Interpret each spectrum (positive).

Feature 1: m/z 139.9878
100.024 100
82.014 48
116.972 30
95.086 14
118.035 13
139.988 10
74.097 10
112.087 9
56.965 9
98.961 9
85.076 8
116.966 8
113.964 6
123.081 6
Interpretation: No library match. Formula: undetermined. Retention 13 s.

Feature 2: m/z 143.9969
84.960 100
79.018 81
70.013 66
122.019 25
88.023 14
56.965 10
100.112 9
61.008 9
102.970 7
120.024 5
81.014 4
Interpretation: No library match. Formula: undetermined. Low-mass fragments fit 79.018 C5H3O+. Retention 15 s.

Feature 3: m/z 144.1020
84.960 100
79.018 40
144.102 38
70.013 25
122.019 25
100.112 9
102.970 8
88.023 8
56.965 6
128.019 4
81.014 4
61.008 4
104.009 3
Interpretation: Ion formula probably C7H14NO2+. Much of the strong signal is not assigned to this ion. Retention 16 s.

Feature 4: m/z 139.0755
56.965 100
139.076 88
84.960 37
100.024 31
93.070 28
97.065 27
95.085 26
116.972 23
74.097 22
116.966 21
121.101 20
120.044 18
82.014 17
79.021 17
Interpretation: Likely formula C8H10O2 ([M+H]+, ion C8H11O2+). Much of the strong signal is not assigned to this ion. Retention 16 s.

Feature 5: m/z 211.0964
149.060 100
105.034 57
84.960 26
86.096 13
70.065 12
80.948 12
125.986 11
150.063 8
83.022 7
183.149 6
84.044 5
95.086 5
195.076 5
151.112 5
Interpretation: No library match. Formula: undetermined. Low-mass fragments fit 151.112 C10H15O+, 95.086 C7H11+, 70.065 C4H8N+. Retention 18 s.

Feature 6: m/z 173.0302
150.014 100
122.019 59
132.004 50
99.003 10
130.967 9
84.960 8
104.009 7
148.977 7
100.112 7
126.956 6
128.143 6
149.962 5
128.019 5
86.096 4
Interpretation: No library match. Formula: undetermined. Retention 42 s.

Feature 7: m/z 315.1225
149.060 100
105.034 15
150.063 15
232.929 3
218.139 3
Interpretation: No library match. Candidate ion formulas, none certain: C18H19O5+, score 0.67. The first would be C18H18O5 as [M+H]+. If C18H19O5+: peaks explained: 149.060 C9H9O2+, 105.034 C7H5O+. Retention 54 s.

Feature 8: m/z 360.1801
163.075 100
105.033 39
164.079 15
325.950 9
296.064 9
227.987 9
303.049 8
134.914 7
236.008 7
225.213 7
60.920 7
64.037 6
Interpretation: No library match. Candidate ion formulas, none certain: C20H26NO5+, score 0.17. Retention 55 s.

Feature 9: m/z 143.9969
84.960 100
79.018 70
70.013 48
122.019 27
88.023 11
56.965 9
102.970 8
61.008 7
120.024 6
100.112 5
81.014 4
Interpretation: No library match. Formula: undetermined. Low-mass fragments fit 79.018 C5H3O+. Retention 57 s.

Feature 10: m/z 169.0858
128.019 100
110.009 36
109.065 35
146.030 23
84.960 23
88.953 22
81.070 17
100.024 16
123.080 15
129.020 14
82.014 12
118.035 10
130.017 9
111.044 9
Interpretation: Likely formula C9H12O3 ([M+H]+, ion C9H13O3+). Much of the strong signal is not assigned to this ion. Retention 60 s.

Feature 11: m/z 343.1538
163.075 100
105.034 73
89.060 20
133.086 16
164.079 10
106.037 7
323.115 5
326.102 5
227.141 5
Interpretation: Tentatively Di(propylene glycol) dibenzoate, CC(COCC(C)OC(=O)c1ccccc1)OC(=O)c1ccccc1 (C20H22O5, [M+H]+). Retention 64 s.
Peak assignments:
  163.075 C10H11O2+
  105.034 C7H5O+
Chance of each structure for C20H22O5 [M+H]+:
  Di(propylene glycol) dibenzoate, CC(COCC(C)OC(=O)c1ccccc1)OC(=O)c1ccccc1 59%
  2-(2-benzoyloxypropoxy)propyl benzoate, CC(COC(=O)c1ccccc1)OCC(C)OC(=O)c1ccccc1 11%
  3-(3-benzoyloxypropoxy)propyl benzoate, O=C(OCCCOCCCOC(=O)c1ccccc1)c1ccccc1 10%
  2-(1-benzoyloxypropan-2-yloxy)propyl benzoate, CC(COC(=O)c1ccccc1)OC(C)COC(=O)c1ccccc1 9%
  not listed 11%

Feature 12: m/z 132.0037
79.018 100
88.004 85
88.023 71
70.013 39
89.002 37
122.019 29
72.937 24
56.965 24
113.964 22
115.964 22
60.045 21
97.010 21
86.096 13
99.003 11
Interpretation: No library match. Formula: undetermined. Low-mass fragments fit 79.018 C5H3O+. Retention 68 s.

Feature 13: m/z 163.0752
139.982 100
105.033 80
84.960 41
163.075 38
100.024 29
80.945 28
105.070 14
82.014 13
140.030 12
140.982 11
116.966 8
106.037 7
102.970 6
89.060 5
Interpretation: Ion formula C10H11O2+; adduct and structure open. Much of the strong signal is not assigned to this ion. Retention 78 s.

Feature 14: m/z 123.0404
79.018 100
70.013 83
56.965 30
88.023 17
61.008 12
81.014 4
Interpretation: Likely magnesium adduct ion: MgC4H7N2O+. Retention 90 s.

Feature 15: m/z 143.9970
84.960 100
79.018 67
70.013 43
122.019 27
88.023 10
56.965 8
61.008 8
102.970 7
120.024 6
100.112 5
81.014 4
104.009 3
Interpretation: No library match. Formula: undetermined. Low-mass fragments fit 79.018 C5H3O+. Retention 98 s.

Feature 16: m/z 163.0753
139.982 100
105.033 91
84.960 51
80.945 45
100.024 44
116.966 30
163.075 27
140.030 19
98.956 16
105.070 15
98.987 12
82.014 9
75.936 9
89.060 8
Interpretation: Ion formula probably C10H11O2+. Much of the strong signal is not assigned to this ion. Retention 99 s.

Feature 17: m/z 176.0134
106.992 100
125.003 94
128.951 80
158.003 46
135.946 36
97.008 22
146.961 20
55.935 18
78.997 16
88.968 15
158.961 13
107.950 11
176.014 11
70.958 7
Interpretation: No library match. Formula: undetermined. Losses from the precursor: H2O to 158.003, C5H8 to 107.950. Retention 100 s.

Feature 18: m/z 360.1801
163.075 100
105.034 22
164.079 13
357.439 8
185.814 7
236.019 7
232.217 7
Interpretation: Tentatively Di(propylene glycol) dibenzoate, CC(COCC(C)OC(=O)c1ccccc1)OC(=O)c1ccccc1 (C20H22O5, [M+NH4]+). Likely class: Benzene and substituted derivatives. Retention 109 s.
Peak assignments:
  163.075 C10H11O2+
  105.034 C7H5O+
Chance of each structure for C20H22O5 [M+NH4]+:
  Di(propylene glycol) dibenzoate, CC(COCC(C)OC(=O)c1ccccc1)OC(=O)c1ccccc1 62%
  2-(2-benzoyloxypropoxy)propyl benzoate, CC(COC(=O)c1ccccc1)OCC(C)OC(=O)c1ccccc1 14%
  2-(1-benzoyloxypropan-2-yloxy)propyl benzoate, CC(COC(=O)c1ccccc1)OC(C)COC(=O)c1ccccc1 6%
  3-(3-benzoyloxypropoxy)propyl benzoate, O=C(OCCCOCCCOC(=O)c1ccccc1)c1ccccc1 4%
  not listed 14%

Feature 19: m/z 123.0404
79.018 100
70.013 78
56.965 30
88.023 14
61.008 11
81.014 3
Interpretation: Likely magnesium adduct ion: MgC4H7N2O+. Retention 111 s.

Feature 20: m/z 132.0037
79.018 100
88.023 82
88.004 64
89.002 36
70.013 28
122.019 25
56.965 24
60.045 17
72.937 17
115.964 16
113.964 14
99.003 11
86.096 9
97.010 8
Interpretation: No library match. Formula: undetermined. Retention 117 s.

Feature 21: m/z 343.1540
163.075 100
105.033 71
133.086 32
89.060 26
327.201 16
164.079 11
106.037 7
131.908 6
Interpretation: Tentatively Di(propylene glycol) dibenzoate, CC(COCC(C)OC(=O)c1ccccc1)OC(=O)c1ccccc1 (C20H22O5, [M+H]+). Likely class: Benzene and substituted derivatives. Retention 124 s.
Peak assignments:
  163.075 C10H11O2+
  105.033 C7H5O+
Chance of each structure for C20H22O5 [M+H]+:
  Di(propylene glycol) dibenzoate, CC(COCC(C)OC(=O)c1ccccc1)OC(=O)c1ccccc1 59%
  2-(2-benzoyloxypropoxy)propyl benzoate, CC(COC(=O)c1ccccc1)OCC(C)OC(=O)c1ccccc1 11%
  3-(3-benzoyloxypropoxy)propyl benzoate, O=C(OCCCOCCCOC(=O)c1ccccc1)c1ccccc1 10%
  2-(1-benzoyloxypropan-2-yloxy)propyl benzoate, CC(COC(=O)c1ccccc1)OC(C)COC(=O)c1ccccc1 9%
  not listed 11%

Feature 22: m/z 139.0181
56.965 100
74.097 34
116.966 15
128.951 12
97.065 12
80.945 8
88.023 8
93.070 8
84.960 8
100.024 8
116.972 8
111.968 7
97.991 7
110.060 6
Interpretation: Reads as inorganic or metal-containing ion. Retention 125 s.

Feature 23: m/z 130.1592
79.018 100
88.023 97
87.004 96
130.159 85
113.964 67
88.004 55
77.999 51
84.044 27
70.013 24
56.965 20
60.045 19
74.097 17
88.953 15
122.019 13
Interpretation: Ion formula probably C8H20N+. The call may need more than this one scan. Much of the strong signal is not assigned to this ion. Retention 131 s.

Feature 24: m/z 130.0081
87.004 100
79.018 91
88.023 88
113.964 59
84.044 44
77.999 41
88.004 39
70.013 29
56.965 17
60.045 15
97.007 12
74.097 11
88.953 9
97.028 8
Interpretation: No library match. Formula: undetermined. Low-mass fragments fit 97.028 C5H5O2+. Retention 136 s.

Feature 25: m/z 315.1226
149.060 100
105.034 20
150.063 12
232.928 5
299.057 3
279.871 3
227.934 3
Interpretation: Likely Diethylene glycol dibenzoate, O=C(OCCOCCOC(=O)c1ccccc1)c1ccccc1 (C18H18O5, [M+H]+). Retention 139 s.
Peak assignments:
  149.060 C9H9O2+ (piece *CCOC(=O)c1ccccc1)
  105.034 C7H5O+ benzoyl
Chance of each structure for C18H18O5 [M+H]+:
  Diethylene glycol dibenzoate, O=C(OCCOCCOC(=O)c1ccccc1)c1ccccc1 84%
  not listed 16%

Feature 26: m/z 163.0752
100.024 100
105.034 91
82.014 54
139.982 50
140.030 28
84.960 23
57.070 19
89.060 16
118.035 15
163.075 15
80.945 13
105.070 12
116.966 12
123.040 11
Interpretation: Ion formula probably C10H11O2+. Possibly formed in the source. Much of the strong signal is not assigned to this ion. Retention 140 s.

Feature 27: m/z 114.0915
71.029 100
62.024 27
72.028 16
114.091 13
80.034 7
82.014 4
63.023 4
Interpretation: Ion formula probably C6H12NO+. Much of the strong signal is not assigned to this ion. Retention 141 s.

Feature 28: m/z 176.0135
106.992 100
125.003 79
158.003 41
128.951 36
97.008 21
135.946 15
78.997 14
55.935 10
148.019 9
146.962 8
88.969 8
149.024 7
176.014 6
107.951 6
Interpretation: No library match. Formula: undetermined. Losses from the precursor: H2O to 158.003. Retention 142 s.

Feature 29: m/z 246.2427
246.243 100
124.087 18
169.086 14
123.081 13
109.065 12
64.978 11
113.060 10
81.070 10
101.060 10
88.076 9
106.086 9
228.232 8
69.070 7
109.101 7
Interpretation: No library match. Formula: undetermined. Losses from the precursor: H2O to 228.232. Low-mass fragments fit 106.086 C4H12NO2+, 88.076 C4H10NO+. Retention 145 s.

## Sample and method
MS platform: Q Exactive
Run type: blank
Dataset: Mice GI lumen contents
Tags: Metabolomics, Mice, Mice GI contents
